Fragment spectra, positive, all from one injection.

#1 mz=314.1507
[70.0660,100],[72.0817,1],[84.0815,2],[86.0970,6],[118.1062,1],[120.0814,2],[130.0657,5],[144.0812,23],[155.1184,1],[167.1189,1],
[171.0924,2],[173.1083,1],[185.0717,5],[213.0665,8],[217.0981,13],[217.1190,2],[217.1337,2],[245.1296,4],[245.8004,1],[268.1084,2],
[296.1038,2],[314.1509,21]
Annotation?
[M+H]+ of C17H19N3O3; a weak lead is O=C(O)C1Cc2c([nH]c3ccccc23)CN1C(=O)C1CCCN1 or something close to it. Confidence 0.52. tR 10.4 min.
Possible structures for C17H19N3O3 [M+H]+ (probability): 41% O=C(O)C1Cc2c([nH]c3ccccc23)CN1C(=O)C1CCCN1; 59% something else
Fragment ions: 70.0660: C4H8N+; 86.0970: C5H12N+; 130.0657: C9H8N+; 144.0812: C10H10N+; 185.0717: C11H9N2O+; 213.0665: C12H9N2O2+; 217.0981: C12H13N2O2+ (loss of C5H7NO); 245.1296: C14H17N2O2+ (loss of C3H3NO); 314.1509: precursor

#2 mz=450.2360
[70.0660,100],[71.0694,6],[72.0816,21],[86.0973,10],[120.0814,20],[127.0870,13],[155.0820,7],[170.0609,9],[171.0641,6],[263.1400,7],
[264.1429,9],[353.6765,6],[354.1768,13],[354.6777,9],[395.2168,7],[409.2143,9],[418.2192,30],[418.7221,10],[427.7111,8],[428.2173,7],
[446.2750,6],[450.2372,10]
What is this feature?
Ion formula probably C21H32N5O6+. Confidence 0.57. tR 10.4 min.
Fragment ions: 70.0660: C4H8N+; 72.0816: C4H10N+; 86.0973: C5H12N+; 120.0814: C8H10N+; 127.0870: C6H11N2O+; 155.0820: C7H11N2O2+; 170.0609: C11H8NO+; 263.1400: C14H19N2O3+; 450.2372: precursor

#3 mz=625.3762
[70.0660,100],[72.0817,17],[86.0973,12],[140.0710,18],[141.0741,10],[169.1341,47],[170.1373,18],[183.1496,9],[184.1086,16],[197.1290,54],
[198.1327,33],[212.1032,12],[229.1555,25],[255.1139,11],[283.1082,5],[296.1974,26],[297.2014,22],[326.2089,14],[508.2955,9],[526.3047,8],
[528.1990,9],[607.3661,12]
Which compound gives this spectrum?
Likely formula C29H49N7O8 ([M+H]+, ion C29H50N7O8+). Likely class: Carboxylic acids and derivatives. The selected precursor is its M+1 isotope peak. Confidence 0.90. tR 10.4 min.

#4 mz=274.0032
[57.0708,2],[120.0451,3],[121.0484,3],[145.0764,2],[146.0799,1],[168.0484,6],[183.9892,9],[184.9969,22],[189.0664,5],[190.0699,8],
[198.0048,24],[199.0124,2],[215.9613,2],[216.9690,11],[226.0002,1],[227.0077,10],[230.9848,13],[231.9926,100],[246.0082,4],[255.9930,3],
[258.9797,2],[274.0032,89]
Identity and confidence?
[M+H]+ of C10H11NO2S3, probably 7-hydroxy-5,8-bis(methylsulanyl)-4H-1,4-benzothiazin-3-one, CSc1cc(O)c(SC)c2c1NC(=O)CS2. Likely class: Benzothiazines. Confidence 0.80. tR 10.4 min.
Possible structures for C10H11NO2S3 [M+H]+ (probability): 80% 7-hydroxy-5,8-bis(methylsulanyl)-4H-1,4-benzothiazin-3-one, CSc1cc(O)c(SC)c2c1NC(=O)CS2; 20% something else
Fragment ions: 168.0484: C8H10NOS+; 183.9892: C7H6NOS2+ (loss of C3H6OS); 184.9969: C7H7NOS2+•; 198.0048: C8H8NOS2+ (loss of C2H4OS); 216.9690: C7H7NOS3+•; 227.0077: C9H9NO2S2+•; 230.9848: C8H9NOS3+•; 231.9926: C8H10NOS3+ (loss of C2H2O); 274.0032: precursor

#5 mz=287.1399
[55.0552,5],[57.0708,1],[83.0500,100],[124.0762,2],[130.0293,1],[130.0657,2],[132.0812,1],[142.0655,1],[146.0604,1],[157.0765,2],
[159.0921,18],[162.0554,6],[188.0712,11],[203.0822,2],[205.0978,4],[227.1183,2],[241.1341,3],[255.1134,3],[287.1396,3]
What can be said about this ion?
[M+H]+ of C16H18N2O3; a weak lead is CC(C)=CC(=O)NC(Cc1c[nH]c2ccccc12)C(=O)O or something close to it. Likely class: Carboxylic acids and derivatives. Confidence 0.51. tR 10.4 min.
Fragment ions: 55.0552: C4H7+; 83.0500: C5H7O+; 159.0921: C10H11N2+; 162.0554: C9H8NO2+; 188.0712: C11H10NO2+ (loss of C5H9NO); 205.0978: C11H13N2O2+ (loss of C5H6O); 287.1396: precursor

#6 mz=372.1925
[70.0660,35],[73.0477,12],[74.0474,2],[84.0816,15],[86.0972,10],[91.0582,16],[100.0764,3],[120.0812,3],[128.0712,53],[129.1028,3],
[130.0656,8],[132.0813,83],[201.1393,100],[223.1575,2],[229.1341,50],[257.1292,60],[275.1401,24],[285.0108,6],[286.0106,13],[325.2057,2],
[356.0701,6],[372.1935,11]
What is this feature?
Likely formula C20H25N3O4 ([M+H]+, ion C20H26N3O4+). Likely class: Carboxylic acids and derivatives. Confidence 0.86. tR 10.4 min.
Possible structures for C20H25N3O4 [M+H]+ (probability): 10% O=C(O)C1CCCN1C(=O)C(Cc1ccccc1)N1CN2CCCC2C1=O (in silico); 90% something else
Fragment ions: 70.0660: C4H8N+; 84.0816: C5H10N+; 86.0972: C5H12N+; 128.0712: C6H10NO2+; 130.0656: C9H8N+; 132.0813: C9H10N+; 201.1393: C13H17N2+; 229.1341: C14H17N2O+; 257.1292: C15H17N2O2+; 275.1401: C15H19N2O3+ (loss of C5H7NO); 372.1935: precursor

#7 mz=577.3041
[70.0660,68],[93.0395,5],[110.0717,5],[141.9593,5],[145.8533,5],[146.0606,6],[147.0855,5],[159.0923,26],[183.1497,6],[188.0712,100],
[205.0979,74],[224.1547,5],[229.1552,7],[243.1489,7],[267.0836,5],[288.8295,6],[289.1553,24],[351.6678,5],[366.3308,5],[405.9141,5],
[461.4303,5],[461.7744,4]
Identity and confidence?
[2M+H]+ of C16H20N2O3; a weak lead is Trp-C5:0, CCCCC(=O)NC(Cc1c[nH]c2ccccc12)C(=O)O or something close to it. Another ion of the same compound would help confirm this. Confidence 0.70. tR 10.5 min.
Fragment ions: 70.0660: C4H8N+; 110.0717: C5H8N3+; 146.0606: C9H8NO+; 159.0923: C10H11N2+; 183.1497: C10H19N2O+; 188.0712: C11H10NO2+; 205.0979: C11H13N2O2+; 229.1552: C11H21N2O3+; 289.1553: C16H21N2O3+

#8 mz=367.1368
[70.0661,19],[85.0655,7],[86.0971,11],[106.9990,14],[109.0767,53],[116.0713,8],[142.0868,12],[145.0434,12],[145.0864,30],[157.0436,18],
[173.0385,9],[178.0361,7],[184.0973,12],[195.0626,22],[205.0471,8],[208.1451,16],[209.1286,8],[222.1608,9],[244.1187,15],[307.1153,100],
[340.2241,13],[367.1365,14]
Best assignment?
Precursor loses C2H4O2 to 307.1153. Tentative formulas, best first: C14H27N2O5S2+ (score 0.65, explains 82%); C14H19N6O6+ (score 0.22, explains 69%). If right, neutral C14H26N2O5S2, [M+H]+. Under C14H27N2O5S2+: fragment formulas: 307.1153 C12H23N2O3S2+, 209.1286 C11H17N2O2+, 205.0471 C7H13N2OS2+, 195.0626 C6H15N2OS2+, 184.0973 C9H14NO3+, 178.0361 C6H12NOS2+, 157.0436 C6H9N2OS+, 145.0864 C7H13O3+, 145.0434 C5H9N2OS+, 142.0868 C7H12NO2+, 116.0713 C5H10NO2+, 109.0767 C6H9N2+, 106.9990 C3H7S2+, 86.0971 C5H12N+, 85.0655 C5H9O+, 70.0661 C4H8N+. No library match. tR 10.5 min.

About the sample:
Sample origin: Pseudomonas plecoglossicida
Acquired on: Q Exactive
Preparation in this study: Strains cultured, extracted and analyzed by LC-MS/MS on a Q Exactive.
Strain: YNA158
Project: Tiny Earth JGI strains Batch 1
Accession: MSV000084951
